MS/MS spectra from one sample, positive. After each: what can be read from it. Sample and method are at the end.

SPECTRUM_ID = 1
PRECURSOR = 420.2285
124.0793 (1%)
130.0650 (14%) C9H8N+
131.0713 (2%)
164.0699 (3%)
166.0862 (25%) C9H12NO2+
167.0885 (3%)
180.1031 (9%) C10H14NO2+
235.1249 (3%)
277.1349 (3%)
278.1390 (1%)
280.1197 (4%)
295.1443 (100%) C18H19N2O2+
296.1482 (21%)
297.1491 (2%)
$$$$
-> Ion formula probably C25H30N3O3+. Estimated probability 0.61. Elutes at 5.2 min.

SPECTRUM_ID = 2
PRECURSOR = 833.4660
127.0384 (1%) C6H7O3+
207.0757 (1%)
833.4660 (100%) C43H70NaO14+ precursor
$$$$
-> Ion formula probably C43H70NaO14+. This scan alone may not settle the call. Estimated probability 0.70. Elutes at 5.5 min.

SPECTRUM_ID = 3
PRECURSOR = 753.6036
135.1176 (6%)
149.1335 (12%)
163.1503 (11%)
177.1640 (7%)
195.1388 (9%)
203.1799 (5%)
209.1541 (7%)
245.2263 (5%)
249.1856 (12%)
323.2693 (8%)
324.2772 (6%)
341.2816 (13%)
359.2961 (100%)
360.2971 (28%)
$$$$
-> Composition C48H81O6+; not identified further. Elutes at 7.1 min.

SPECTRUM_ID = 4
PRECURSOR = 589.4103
95.0863 (14%) C7H11+
109.1013 (14%) C8H13+
135.1168 (16%) C10H15+
149.1325 (15%) C11H17+
161.1318 (15%) C12H17+
201.1653 (21%)
203.1802 (14%) C15H23+
215.1802 (15%) C16H23+
219.1737 (19%) C15H23O+
245.1903 (18%) C17H25O+
421.3467 (100%) C30H45O+
422.3489 (41%)
439.3575 (54%) C30H47O2+
440.3599 (16%)
$$$$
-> C35H57O7+; most likely C35H56O7 as [M+H]+. No structure assigned. Estimated probability 0.78. Elutes at 5.6 min.

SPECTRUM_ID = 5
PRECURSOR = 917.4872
109.0276 (2%) C6H5O2+
127.0384 (1%) C6H7O3+
169.0511 (3%)
229.0710 (1%) C10H13O6+
289.0929 (2%) C12H17O8+
397.3098 (1%) C27H41O2+
398.3134 (1%)
467.2337 (1%)
468.3717 (1%)
471.3141 (1%)
473.3252 (1%)
914.4694 (1%)
914.9843 (1%)
917.4869 (100%) C47H74NaO16+ precursor
$$$$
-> Ion formula probably C47H74NaO16+. This scan alone may not settle the call. Estimated probability 0.74. Elutes at 6.2 min.

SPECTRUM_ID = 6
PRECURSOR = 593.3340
124.0760 (6%) C7H10NO+
164.0710 (1%)
166.0885 (1%)
180.1020 (100%) C10H14NO2+
181.1056 (10%)
303.1707 (40%) C17H23N2O3+
304.1742 (7%)
305.1806 (1%)
343.1658 (8%) C19H23N2O4+
344.1700 (5%)
345.1761 (2%)
468.2486 (4%) C26H34N3O5+
469.2506 (2%)
470.2637 (2%)
$$$$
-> Tentatively Urobilinogen, CCC1=C(C)C(Cc2[nH]c(Cc3[nH]c(CC4NC(=O)C(C)=C4CC)c(C)c3CCC(=O)O)c(CCC(=O)O)c2C)NC1=O (C33H44N4O6, [M+H]+). Estimated probability 0.65. Elutes at 5.5 min.
Structure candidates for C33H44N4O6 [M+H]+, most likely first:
  Urobilinogen, CCC1=C(C)C(Cc2[nH]c(Cc3[nH]c(CC4NC(=O)C(C)=C4CC)c(C)c3CCC(=O)O)c(CCC(=O)O)c2C)NC1=O, p=0.65
  CCC1=C(C)C(Cc2[nH]c(Cc3[nH]c(CC4NC(=O)C(CC)=C4C)c(C)c3CCC(=O)O)c(CCC(=O)O)c2C)NC1=O, p=0.06
  none of these, p=0.29

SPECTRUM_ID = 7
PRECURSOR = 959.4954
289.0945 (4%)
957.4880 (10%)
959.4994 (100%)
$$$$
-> Ion formula probably C49H76NaO17+. Another ion of the same compound would help confirm this. Elutes at 6.6 min.

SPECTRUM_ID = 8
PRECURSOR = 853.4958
97.0280 (3%)
109.0286 (13%) C6H5O2+
127.0396 (28%) C6H7O3+
169.0502 (9%) C8H9O4+
187.0604 (36%) C8H11O5+
188.0631 (3%)
229.0705 (7%) C10H13O6+
247.0820 (24%) C10H15O7+
421.3460 (4%)
437.1951 (100%) C26H29O6+
438.1964 (28%)
439.2005 (6%)
439.3557 (5%)
457.3676 (5%) C30H49O3+
$$$$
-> C45H73O15+; most likely C45H72O15 as [M+H]+. No structure assigned. Estimated probability 0.83. Elutes at 5.9 min.

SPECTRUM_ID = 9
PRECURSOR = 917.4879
109.0284 (2%) C6H5O2+
127.0375 (2%) C4H8NaO3+
169.0498 (4%) C8H9O4+
229.0693 (1%) C8H14NaO6+
289.0954 (3%)
397.3095 (1%) C27H41O2+
443.1149 (1%)
468.3609 (1%) C31H48O3+•
471.3178 (1%) C22H47O10+
473.3235 (1%) C27H46NaO5+
915.4715 (1%)
917.4868 (100%) C47H74NaO16+ precursor
$$$$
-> Ion formula probably C47H74NaO16+. This scan alone may not settle the call. Estimated probability 0.74. Elutes at 6.3 min.

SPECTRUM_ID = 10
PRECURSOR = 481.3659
95.0864 (18%) C7H11+
109.1015 (21%) C8H13+
121.1029 (21%)
135.1174 (22%) C10H15+
149.1324 (20%) C11H17+
161.1335 (26%) C12H17+
163.1487 (42%) C12H19+
165.0910 (25%) C10H13O2+
189.1640 (24%) C14H21+
203.1794 (33%) C15H23+
215.1811 (21%)
423.3624 (41%) C30H47O+ (H3NaO2 lost)
441.3709 (18%)
481.3656 (100%) C30H50NaO3+ precursor
$$$$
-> C30H50NaO3+; most likely C30H50O3 as [M+Na]+. No structure assigned. Estimated probability 0.87. Elutes at 7.4 min.

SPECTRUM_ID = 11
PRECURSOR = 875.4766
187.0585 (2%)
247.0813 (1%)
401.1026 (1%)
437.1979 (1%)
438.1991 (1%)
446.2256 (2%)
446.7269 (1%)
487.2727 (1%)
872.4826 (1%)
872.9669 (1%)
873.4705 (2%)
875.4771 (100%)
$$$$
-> Ion formula probably C45H72NaO15+. Another ion of the same compound would help confirm this. Elutes at 5.9 min.

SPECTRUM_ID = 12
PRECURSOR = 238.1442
91.0562 (6%)
108.0832 (6%)
109.0654 (17%) C7H9O+
119.0863 (16%) C9H11+
121.0875 (4%)
121.1028 (4%)
136.1133 (31%)
137.0970 (7%) C9H13O+
148.0757 (15%) C9H10NO+ (C4H10O2 lost)
149.0857 (7%)
150.1317 (5%)
178.1227 (100%) C11H16NO+ (C2H4O2 lost)
179.1264 (13%)
238.1421 (7%) C13H20NO3+ precursor
$$$$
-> C13H20NO3+; most likely C13H19NO3 as [M+H]+. No structure assigned. Estimated probability 0.85. Elutes at 5.1 min.

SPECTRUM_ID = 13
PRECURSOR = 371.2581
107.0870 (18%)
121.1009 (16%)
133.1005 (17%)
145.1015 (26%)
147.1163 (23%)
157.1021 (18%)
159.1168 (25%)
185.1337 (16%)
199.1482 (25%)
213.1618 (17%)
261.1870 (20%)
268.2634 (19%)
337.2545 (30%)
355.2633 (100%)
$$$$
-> Composition C24H35O3+; not identified further. Elutes at 5.9 min.

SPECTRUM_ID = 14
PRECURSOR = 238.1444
109.0653 (12%) C7H9O+
119.0864 (6%) C9H11+
121.0883 (7%)
135.1051 (3%)
136.1121 (27%) C9H14N+
137.0965 (9%) C9H13O+
148.0751 (18%) C9H10NO+ (C4H10O2 lost)
149.0821 (4%)
150.1299 (5%)
162.0934 (5%)
178.1228 (100%) C11H16NO+ (C2H4O2 lost)
179.1258 (8%)
180.1284 (2%)
238.1421 (11%) C13H20NO3+ precursor
$$$$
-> C13H20NO3+; most likely C13H19NO3 as [M+H]+. No structure assigned. Estimated probability 0.85. Elutes at 5.2 min.

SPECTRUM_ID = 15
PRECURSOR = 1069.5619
127.0396 (8%) C6H7O3+
145.0494 (29%) C6H9O4+
147.0639 (9%)
217.1946 (16%) C16H25+
365.3227 (5%)
405.3515 (21%) C30H45+
406.3531 (7%)
423.3625 (100%) C30H47O+
424.3662 (32%)
425.3672 (6%)
441.3685 (5%)
567.4026 (15%)
581.3856 (6%)
599.3918 (7%)
$$$$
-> Likely Soyasaponin bg, CC1=C(O)C(=O)CC(OC2CC(C)(C)CC3C4=CCC5C6(C)CCC(OC7OC(C(=O)O)C(O)C(O)C7OC7OC(CO)C(O)C(O)C7OC7OC(C)C(O)C(O)C7O)C(C)(CO)C6CCC5(C)C4(C)CCC23C)O1 or a close isomer (C54H84O21, [M+H]+). Estimated probability 0.71. Elutes at 5.7 min.
Structure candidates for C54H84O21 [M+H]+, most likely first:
  Soyasaponin bg, CC1=C(O)C(=O)CC(OC2CC(C)(C)CC3C4=CCC5C6(C)CCC(OC7OC(C(=O)O)C(O)C(O)C7OC7OC(CO)C(O)C(O)C7OC7OC(C)C(O)C(O)C7O)C(C)(CO)C6CCC5(C)C4(C)CCC23C)O1, p=0.71
  none of these, p=0.29

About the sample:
Source: Acinonyx jubatus
Mass spectrometer: maXis
Preparation in this study: Dried feces extracted with methanol-water (1:1); sulfadimethoxine internal standard; C18 reverse-phase UHPLC with Bruker maXis Impact HD, positive ESI, data-dependent MS/MS.
Study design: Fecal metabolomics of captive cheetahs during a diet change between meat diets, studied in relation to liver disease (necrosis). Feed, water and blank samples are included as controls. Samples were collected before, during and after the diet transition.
Method: C18 positive ESI maXis
Treatment: diet change to new meat diet
Time: DAY 15
Material: feces
Health: healthy
Dataset: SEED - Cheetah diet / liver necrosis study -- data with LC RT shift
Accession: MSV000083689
